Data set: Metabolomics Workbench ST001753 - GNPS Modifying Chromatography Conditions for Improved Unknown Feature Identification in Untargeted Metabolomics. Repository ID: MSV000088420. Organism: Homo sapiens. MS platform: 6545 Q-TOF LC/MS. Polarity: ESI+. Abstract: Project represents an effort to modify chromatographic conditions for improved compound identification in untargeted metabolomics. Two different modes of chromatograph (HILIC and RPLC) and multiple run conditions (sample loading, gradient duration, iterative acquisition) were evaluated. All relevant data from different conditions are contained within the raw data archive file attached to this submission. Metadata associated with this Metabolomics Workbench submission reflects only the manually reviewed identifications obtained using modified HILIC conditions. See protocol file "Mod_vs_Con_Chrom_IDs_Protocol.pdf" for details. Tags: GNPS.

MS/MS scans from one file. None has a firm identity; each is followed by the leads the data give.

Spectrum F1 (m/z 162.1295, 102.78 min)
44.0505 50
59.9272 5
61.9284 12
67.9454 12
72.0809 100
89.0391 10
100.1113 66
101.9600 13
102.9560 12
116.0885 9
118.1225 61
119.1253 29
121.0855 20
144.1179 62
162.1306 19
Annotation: Neutral losses: H2O to 144.1179. Small ions: 72.0809 C4H10N+.

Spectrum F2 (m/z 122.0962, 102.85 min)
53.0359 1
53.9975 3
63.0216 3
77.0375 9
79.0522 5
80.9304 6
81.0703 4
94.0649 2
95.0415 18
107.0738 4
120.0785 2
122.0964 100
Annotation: The ion is C8H12N+.

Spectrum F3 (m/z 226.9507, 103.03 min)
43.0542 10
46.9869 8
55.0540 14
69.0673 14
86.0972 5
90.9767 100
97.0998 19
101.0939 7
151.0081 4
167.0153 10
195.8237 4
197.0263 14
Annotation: No confident match or formula.

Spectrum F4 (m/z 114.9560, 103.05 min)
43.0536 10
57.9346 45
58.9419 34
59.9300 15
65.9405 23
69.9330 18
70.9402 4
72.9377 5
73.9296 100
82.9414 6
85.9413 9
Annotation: Reads as inorganic or metal-containing ion. Confidence 0.80.

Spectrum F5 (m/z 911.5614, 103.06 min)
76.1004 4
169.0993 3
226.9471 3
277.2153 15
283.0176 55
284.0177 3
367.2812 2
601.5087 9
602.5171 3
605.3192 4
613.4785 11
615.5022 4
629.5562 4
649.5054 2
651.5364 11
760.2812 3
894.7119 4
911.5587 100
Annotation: Likely the lipid PI 38:3 (C47H85O13P, [M+Na]+). Confidence 0.75.

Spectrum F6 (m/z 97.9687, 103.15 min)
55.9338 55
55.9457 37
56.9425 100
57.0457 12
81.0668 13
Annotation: Reads as inorganic or metal-containing ion. Confidence 0.80.

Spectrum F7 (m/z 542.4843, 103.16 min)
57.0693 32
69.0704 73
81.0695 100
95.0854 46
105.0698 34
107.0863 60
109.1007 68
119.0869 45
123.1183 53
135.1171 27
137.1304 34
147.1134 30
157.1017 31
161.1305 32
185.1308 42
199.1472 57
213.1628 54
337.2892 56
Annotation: Small ions: 135.1171 C10H15+, 109.1007 C8H13+, 105.0698 C8H9+, 95.0854 C7H11+, 81.0695 C6H9+, 57.0693 C4H9+.

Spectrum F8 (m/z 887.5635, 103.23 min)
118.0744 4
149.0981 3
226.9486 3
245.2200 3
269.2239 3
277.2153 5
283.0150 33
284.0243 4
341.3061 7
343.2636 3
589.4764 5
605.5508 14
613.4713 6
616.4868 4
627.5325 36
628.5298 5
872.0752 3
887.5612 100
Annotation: Likely the lipid PI 38:4 (C47H83O13P, [M+H]+). This scan alone may not settle the call. Confidence 0.70.
